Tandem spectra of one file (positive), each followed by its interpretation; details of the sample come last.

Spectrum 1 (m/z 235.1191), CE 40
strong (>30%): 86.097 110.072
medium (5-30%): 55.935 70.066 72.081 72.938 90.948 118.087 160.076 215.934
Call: Tentative formulas, best first: C11H15N4O2+, score 0.51. If C11H15N4O2+: main product ions: 160.076 C10H10NO+, 118.087 C5H12NO2+, 110.072 C5H8N3+, 86.097 C5H12N+, 72.081 C4H10N+, 70.066 C4H8N+. The spectrum may be mixed. tR 2.7 min.

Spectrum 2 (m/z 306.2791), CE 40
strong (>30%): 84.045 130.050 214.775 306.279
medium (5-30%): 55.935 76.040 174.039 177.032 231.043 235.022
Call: Ion formula probably C20H36NO+. This scan alone may not settle the call. Much of the strong signal is not assigned to this ion. The spectrum may be mixed. tR 2.7 min.

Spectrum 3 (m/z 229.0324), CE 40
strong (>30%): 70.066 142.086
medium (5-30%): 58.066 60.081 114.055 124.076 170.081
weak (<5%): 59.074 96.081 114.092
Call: Not annotated. The spectrum may be mixed. tR 2.7 min.

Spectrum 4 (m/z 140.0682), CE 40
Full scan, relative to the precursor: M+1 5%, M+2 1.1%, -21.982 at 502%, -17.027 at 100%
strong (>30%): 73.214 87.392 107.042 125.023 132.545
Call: Ion formula probably C5H11NNaO2+. Possibly formed in the source. Much of the strong signal is not assigned to this ion. tR 2.7 min.

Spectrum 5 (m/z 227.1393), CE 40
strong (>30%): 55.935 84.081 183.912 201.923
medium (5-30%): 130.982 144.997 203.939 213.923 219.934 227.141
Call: Ion formula probably C11H19N2O3+. The call may need more than this one scan. Much of the strong signal is not assigned to this ion. The spectrum may be mixed. tR 2.7 min.

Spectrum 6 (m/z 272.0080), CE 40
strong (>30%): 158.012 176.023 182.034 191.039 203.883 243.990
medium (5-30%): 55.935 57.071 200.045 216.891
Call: By mass alone: 57.071 C4H9+. The spectrum may be mixed. tR 2.7 min.

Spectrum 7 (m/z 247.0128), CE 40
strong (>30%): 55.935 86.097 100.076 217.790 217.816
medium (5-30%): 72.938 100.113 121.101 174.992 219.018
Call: Unknown. The spectrum may be mixed. tR 2.7 min.

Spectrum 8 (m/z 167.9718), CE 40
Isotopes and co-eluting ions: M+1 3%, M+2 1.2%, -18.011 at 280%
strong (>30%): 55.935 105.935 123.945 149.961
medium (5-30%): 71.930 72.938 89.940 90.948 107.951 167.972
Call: Reads as inorganic or metal-containing ion. tR 2.7 min.

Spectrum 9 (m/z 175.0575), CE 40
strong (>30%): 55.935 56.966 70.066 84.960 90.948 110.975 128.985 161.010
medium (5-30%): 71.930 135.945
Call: No confident match or formula. The spectrum may be mixed. tR 2.7 min.

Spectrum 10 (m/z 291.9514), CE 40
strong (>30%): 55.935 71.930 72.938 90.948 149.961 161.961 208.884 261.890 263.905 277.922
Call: Reads as inorganic or metal-containing ion. tR 2.7 min.

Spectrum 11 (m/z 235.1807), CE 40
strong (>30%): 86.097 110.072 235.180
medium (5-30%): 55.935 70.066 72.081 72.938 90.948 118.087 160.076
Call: C14H23N2O+; most likely C14H22N2O as [M+H]+. No structure assigned. Likely class: Carboxylic acids and derivatives. The spectrum may be mixed. tR 2.7 min.
Assigned peaks: 70.066 = C4H8N+ (loss of C10H15NO) | 72.081 = C4H10N+ (loss of C10H13NO) | 86.097 = C5H12N+ (loss of C9H11NO) | 235.180 = C14H23N2O+ (precursor)

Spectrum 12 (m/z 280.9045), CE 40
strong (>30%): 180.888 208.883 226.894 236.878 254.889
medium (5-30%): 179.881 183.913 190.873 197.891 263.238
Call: Reads as inorganic or metal-containing ion. The spectrum may be mixed. tR 2.7 min.

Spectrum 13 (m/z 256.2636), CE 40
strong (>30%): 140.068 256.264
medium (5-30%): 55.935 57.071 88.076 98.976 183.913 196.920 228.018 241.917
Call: C16H34NO+; most likely C16H33NO as [M+H]+. No structure assigned. Much of the strong signal is not assigned to this ion. The spectrum may be mixed. tR 2.7 min.

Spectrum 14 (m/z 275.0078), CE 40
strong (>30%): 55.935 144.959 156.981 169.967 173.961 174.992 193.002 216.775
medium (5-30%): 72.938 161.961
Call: Reads as inorganic or metal-containing ion. The spectrum may be mixed. tR 2.7 min.

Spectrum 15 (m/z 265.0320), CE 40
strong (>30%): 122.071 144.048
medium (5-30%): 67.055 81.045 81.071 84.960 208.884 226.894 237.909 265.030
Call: Composition C10H10NaO7+; not identified further. This ion alone may not settle the call. The spectrum may be mixed. tR 2.7 min.

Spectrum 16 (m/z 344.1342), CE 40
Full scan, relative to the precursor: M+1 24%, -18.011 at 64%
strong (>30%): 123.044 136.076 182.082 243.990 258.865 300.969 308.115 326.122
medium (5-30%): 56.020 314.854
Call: Ion formula probably C15H22NO8+. This scan alone may not settle the call. tR 2.7 min.

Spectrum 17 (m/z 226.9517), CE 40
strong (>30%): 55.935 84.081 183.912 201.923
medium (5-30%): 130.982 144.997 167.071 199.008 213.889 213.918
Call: Reads as inorganic or metal-containing ion. The spectrum may be mixed. tR 2.7 min.

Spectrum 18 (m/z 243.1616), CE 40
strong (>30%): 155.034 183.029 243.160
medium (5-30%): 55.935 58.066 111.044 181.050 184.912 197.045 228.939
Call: By mass alone: 58.066 C3H8N+. The spectrum may be mixed. tR 2.7 min.

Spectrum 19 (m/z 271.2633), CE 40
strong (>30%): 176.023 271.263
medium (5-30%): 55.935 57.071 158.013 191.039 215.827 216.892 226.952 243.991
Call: C17H35O2+; most likely C17H34O2 as [M+H]+. No structure assigned. Much of the strong signal is not assigned to this ion. The spectrum may be mixed. tR 2.7 min.

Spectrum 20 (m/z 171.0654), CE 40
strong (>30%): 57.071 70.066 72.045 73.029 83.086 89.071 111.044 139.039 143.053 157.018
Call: Precursor loses CH4O to 139.039, C2H4O2 to 111.044. By mass alone: 111.044 C6H7O2+, 89.071 C3H9N2O+, 83.086 C6H11+, 73.029 C3H5O2+, 57.071 C4H9+. The spectrum may be mixed. tR 2.7 min.

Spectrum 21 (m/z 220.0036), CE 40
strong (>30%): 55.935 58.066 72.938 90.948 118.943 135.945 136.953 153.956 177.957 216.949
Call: Reads as inorganic or metal-containing ion. The spectrum may be mixed. tR 2.7 min.

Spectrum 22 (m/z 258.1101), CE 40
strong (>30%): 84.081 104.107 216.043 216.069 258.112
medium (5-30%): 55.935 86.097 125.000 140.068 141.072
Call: Ion formula probably C8H21NO6P+. Much of the strong signal is not assigned to this ion. The spectrum may be mixed. tR 2.7 min.

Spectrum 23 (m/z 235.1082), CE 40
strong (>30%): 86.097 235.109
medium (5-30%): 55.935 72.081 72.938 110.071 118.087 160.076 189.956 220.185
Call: Ion formula probably C12H15N2O3+. This scan alone may not settle the call. The spectrum may be mixed. tR 2.7 min.

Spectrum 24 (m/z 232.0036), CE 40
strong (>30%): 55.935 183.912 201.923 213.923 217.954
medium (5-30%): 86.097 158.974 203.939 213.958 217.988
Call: Reads as inorganic or metal-containing ion. The spectrum may be mixed. tR 2.7 min.

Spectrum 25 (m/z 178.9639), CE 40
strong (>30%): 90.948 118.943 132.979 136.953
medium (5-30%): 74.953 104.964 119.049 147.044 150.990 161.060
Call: Reads as inorganic or metal-containing ion. The spectrum may be mixed. tR 2.8 min.

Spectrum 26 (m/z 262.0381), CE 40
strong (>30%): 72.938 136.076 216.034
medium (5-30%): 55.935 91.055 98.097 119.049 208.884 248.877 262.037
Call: [M+H]+ of C9H11NO6S; best candidate, uncertain: tyrosine O-sulfate, NC(Cc1ccc(OS(=O)(=O)O)cc1)C(=O)O. The spectrum may be mixed. tR 2.8 min.
Ranked candidates for C9H11NO6S [M+H]+: tyrosine O-sulfate, NC(Cc1ccc(OS(=O)(=O)O)cc1)C(=O)O: 0.62 | N-sulfotyrosine, O=C(O)C(Cc1ccc(O)cc1)NS(=O)(=O)O: 0.07 | not listed: 0.31
Assigned peaks: 91.055 = C7H7+ (loss of C2H5NO6S) | 98.097 = C6H12N+ (loss of C3O6S) | 119.049 = C8H7O+ (loss of CH5NO5S) | 136.076 = C8H10NO+ (loss of CH2O5S) | 216.034 = C8H10NO4S+ (loss of CH2O2) | 262.037 = C9H12NO6S+ (precursor)

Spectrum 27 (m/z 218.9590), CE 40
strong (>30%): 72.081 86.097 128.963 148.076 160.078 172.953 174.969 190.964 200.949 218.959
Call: Reads as inorganic or metal-containing ion. The spectrum may be mixed. tR 2.8 min.

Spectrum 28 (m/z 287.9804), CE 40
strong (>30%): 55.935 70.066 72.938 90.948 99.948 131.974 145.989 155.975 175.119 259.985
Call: Reads as inorganic or metal-containing ion. tR 2.8 min.

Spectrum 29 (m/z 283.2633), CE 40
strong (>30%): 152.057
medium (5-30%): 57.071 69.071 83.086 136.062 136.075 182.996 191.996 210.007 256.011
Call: Ion formula probably C18H35O2+. This scan alone may not settle the call. Much of the strong signal is not assigned to this ion. The spectrum may be mixed. tR 2.8 min.

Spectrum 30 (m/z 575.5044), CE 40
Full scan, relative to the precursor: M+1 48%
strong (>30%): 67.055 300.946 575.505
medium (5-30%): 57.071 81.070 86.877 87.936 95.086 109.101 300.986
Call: Ion formula probably C37H67O4+. This scan alone may not settle the call. tR 2.8 min.
Assigned peaks: 57.071 = C4H9+ | 67.055 = C5H7+ | 81.070 = C6H9+ | 95.086 = C7H11+ | 109.101 = C8H13+ | 575.505 = C37H67O4+ (precursor)

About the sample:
Organism or sample type: Triticum aestivum
MS platform: Thermo Q Exactive HF-X Orbitrap
Material: grain
Method: positive polarity, C18
Extract: 80% methanol
Strain: Zhoumai 22
Sample: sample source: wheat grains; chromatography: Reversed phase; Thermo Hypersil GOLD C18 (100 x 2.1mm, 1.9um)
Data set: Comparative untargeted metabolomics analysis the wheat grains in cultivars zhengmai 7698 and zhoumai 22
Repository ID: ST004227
